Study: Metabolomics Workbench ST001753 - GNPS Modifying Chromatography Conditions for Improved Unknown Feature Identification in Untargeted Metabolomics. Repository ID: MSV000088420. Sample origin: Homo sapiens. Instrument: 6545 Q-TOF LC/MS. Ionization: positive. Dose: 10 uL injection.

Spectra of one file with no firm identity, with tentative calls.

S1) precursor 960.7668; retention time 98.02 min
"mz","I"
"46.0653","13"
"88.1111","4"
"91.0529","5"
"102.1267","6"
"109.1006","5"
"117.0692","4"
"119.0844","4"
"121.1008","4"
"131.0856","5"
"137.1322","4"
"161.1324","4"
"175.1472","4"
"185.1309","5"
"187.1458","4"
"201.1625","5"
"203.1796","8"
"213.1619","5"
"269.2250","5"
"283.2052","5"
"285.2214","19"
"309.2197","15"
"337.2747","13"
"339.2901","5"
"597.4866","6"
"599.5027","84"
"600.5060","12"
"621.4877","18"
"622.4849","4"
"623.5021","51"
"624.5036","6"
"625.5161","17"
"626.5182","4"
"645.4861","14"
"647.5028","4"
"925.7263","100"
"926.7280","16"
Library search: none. No formula scored well. Losses from the precursor: H2O + NH3 to 925.7263. By mass alone: 109.1006 C8H13+, 46.0653 C2H8N+.

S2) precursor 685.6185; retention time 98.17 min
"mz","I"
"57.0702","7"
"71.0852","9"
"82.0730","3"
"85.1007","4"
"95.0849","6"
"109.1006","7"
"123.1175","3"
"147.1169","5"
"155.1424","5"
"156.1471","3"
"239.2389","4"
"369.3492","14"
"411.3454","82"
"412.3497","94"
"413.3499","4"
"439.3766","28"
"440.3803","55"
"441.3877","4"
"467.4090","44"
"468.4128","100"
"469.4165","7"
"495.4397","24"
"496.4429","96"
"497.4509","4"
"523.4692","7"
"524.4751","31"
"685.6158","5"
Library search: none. No formula scored well. By mass alone: 109.1006 C8H13+, 95.0849 C7H11+, 71.0852 C5H11+, 57.0702 C4H9+.

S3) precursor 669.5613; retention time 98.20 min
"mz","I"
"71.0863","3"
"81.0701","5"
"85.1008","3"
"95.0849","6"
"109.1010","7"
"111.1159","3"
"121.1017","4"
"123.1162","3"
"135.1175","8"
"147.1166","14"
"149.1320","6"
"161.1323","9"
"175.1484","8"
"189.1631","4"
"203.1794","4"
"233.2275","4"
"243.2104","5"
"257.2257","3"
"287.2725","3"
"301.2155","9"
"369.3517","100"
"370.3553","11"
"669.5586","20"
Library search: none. No formula scored well. By mass alone: 161.1323 C12H17+, 149.1320 C11H17+, 147.1166 C11H15+, 109.1010 C8H13+, 95.0849 C7H11+, 81.0701 C6H9+.

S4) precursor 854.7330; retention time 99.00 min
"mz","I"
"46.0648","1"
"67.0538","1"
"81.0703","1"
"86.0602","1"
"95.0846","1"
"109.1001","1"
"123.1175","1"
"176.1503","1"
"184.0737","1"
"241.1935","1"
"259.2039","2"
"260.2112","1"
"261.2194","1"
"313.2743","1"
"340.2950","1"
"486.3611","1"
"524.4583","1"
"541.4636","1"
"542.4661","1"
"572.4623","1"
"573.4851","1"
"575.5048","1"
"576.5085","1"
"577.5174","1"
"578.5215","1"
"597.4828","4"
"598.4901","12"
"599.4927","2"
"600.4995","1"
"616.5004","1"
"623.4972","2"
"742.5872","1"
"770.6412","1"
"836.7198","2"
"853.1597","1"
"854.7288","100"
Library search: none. No formula scored well. Losses from the precursor: H2O to 836.7198. By mass alone: 86.0602 C4H8NO+, 81.0703 C6H9+, 46.0648 C2H8N+.

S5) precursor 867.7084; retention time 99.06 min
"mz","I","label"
"81.0695","4","C6H9+"
"135.1170","5","C10H15+"
"149.1330","4",""
"179.1418","26",""
"277.2155","78","C18H29O2+"
"278.2182","6",""
"337.2759","4",""
"573.4865","100","C37H65O4+"
"574.4888","14",""
"585.4520","3",""
"587.4663","69","C37H63O5+"
"588.4682","12",""
"589.4849","5",""
"607.5525","3",""
"611.4614","6",""
"613.4817","77","C39H65O5+"
"614.4836","15",""
"867.7101","16","C55H95O7+ (precursor)"
Tentative composition C55H95O7+.

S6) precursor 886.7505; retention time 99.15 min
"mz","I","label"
"46.0648","11",""
"67.0545","5","C5H7+"
"184.0728","11","C9H12O4+•"
"201.1634","7","C15H21+"
"219.1743","4",""
"231.1741","4","C16H23O+"
"267.2102","14","C20H27+"
"269.2258","8","C20H29+"
"277.2164","8","C18H29O2+"
"278.2201","8",""
"283.0203","6",""
"283.2037","4",""
"285.2206","30","C20H29O+"
"313.2733","6","C19H37O3+"
"339.2876","4",""
"341.3035","19","C21H41O3+"
"549.4868","100","C35H65O4+"
"550.4880","11",""
"551.5023","13","C35H67O4+"
"569.4549","8","C37H61O4+"
"574.4901","7",""
"575.4947","8",""
"587.4623","3",""
"588.4706","8",""
"589.4737","17",""
"595.4702","21",""
"597.4860","13","C39H65O4+"
"603.5335","8","C39H71O4+"
"613.4819","4",""
"614.4850","10",""
"615.4862","12","C38H65NO5+•"
"623.5004","11",""
"627.5328","94","C41H71O4+"
"851.7075","56","C55H95O6+ (loss of H2O + NH3)"
"852.7116","9",""
"869.7114","10",""
Tentative composition C55H100NO7+.

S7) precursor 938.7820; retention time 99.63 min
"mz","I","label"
"46.0656","7",""
"83.0854","4",""
"199.1471","4","C15H19+"
"285.2216","9","C20H29O+"
"293.2245","7",""
"309.2216","5","C22H29O+"
"310.2242","4",""
"311.2366","23","C22H31O+"
"313.2736","6","C19H37O3+"
"573.4852","5","C37H65O4+"
"575.5018","34","C37H67O4+"
"576.5035","13",""
"577.5103","12",""
"599.5021","3",""
"601.5168","34","C39H69O4+"
"602.5222","4",""
"621.4866","12","C41H65O4+"
"623.5002","21","C41H67O4+"
"624.5060","4",""
"647.5011","22",""
"648.5033","3",""
"649.5169","5","C43H69O4+"
"903.7405","100","C59H99O6+ (loss of H2O + NH3)"
"904.7448","18",""
Tentative composition C59H104NO7+.

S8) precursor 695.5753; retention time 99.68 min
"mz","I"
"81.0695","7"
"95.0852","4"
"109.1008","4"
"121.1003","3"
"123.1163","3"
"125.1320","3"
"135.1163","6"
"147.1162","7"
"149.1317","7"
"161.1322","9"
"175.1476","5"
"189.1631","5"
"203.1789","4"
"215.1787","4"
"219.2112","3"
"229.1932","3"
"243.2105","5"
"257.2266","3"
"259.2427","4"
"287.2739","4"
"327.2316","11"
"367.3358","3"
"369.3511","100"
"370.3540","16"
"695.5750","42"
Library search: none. Candidate ion formulas, none certain: C49H75O2+ 0.15. By mass alone: 161.1322 C12H17+, 149.1317 C11H17+, 147.1162 C11H15+, 135.1163 C10H15+, 81.0695 C6H9+.

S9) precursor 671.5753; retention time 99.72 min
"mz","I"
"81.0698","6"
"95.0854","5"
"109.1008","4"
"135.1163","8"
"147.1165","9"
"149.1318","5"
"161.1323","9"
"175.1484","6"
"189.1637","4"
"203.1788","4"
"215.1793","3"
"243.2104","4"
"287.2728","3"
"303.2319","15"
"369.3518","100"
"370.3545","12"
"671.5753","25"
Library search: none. Candidate ion formulas, none certain: C47H75O2+ 0.20; C45H76NaO2+ 0.20. By mass alone: 161.1323 C12H17+, 147.1165 C11H15+, 135.1163 C10H15+, 81.0698 C6H9+.

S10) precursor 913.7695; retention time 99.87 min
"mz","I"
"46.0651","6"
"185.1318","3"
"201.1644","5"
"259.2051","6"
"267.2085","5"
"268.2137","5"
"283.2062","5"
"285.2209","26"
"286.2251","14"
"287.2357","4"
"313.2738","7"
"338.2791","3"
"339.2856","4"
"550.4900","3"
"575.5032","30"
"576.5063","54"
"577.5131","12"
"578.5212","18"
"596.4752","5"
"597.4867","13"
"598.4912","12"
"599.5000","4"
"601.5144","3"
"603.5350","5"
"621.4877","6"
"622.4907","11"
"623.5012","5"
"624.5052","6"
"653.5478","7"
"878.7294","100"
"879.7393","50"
Tentative composition C57H102NO7+. The selected precursor is its M+1 isotope peak.

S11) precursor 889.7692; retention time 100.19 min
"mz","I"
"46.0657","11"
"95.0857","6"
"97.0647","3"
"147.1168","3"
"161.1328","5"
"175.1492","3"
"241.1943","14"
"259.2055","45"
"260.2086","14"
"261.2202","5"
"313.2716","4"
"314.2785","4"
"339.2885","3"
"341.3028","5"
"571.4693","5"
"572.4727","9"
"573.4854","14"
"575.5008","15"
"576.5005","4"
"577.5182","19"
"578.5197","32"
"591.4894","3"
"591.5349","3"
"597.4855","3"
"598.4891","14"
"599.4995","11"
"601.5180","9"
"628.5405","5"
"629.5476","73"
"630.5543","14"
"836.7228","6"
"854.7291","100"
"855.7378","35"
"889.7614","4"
Composition C55H102NO7+; not identified further. The selected precursor is its M+1 isotope peak.

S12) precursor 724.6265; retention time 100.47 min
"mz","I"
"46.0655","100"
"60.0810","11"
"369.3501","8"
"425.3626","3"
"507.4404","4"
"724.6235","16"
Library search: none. Candidate ion formulas, none certain: C47H82NO4+ 0.47. By mass alone: 60.0810 C3H10N+, 46.0655 C2H8N+.

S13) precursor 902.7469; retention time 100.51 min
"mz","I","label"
"55.0178","7","C3H3O+"
"83.0841","4",""
"125.0964","16","C8H13O+"
"151.1124","5","C10H15O+"
"253.1402","3",""
"275.2007","37","C18H27O2+"
"285.2188","7",""
"293.2099","22","C18H29O3+"
"313.2740","11","C19H37O3+"
"337.2727","11","C21H37O3+"
"349.2374","6","C21H33O4+"
"515.3694","9",""
"575.5007","100","C37H67O4+"
"576.5078","16",""
"577.5117","4",""
"587.4664","16","C37H63O5+"
"588.4688","7",""
"589.5142","7",""
"597.4861","4","C39H65O4+"
"601.5145","10",""
"603.4612","4",""
"603.5314","3",""
"605.4763","66","C37H65O6+"
"606.4774","8",""
"611.4642","22",""
"612.4678","5",""
"621.4844","3",""
"623.4946","4",""
"629.4764","77","C39H65O6+"
"630.4761","13",""
"771.6094","23","C48H83O7+"
"772.6128","3",""
"867.7145","46",""
"868.7081","11",""
"885.7134","19","C55H97O8+ (loss of NH3)"
"902.7399","60","C55H100NO8+ (precursor)"
Tentative composition C55H100NO8+.

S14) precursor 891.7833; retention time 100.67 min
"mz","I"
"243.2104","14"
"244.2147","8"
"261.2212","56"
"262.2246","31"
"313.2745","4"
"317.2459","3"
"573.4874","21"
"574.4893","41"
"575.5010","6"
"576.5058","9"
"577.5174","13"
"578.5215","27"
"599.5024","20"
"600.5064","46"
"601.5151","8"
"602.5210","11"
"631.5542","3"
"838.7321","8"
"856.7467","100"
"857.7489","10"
Tentative composition C55H104NO7+.

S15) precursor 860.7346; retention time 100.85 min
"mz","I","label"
"109.1005","4",""
"151.1117","5","C10H15O+"
"179.1428","5","C12H19O+"
"277.2159","98","C18H29O2+"
"549.4865","100","C35H65O4+"
"550.4912","10",""
"561.4513","61","C35H61O5+"
"562.4539","13",""
"563.4648","10","C35H63O5+"
"575.4982","11",""
"587.4664","95","C37H63O5+"
"588.4709","13",""
"589.4813","53","C37H65O5+"
"590.4865","10",""
"601.5143","4",""
"603.5377","4",""
"615.4978","85","C39H67O5+"
"616.5022","16",""
"843.7059","47","C53H95O7+ (loss of NH3)"
"844.7051","11","C52H94NO7+ (loss of CH4)"
"860.7369","8","C53H98NO7+ (precursor)"
Tentative composition C53H98NO7+.
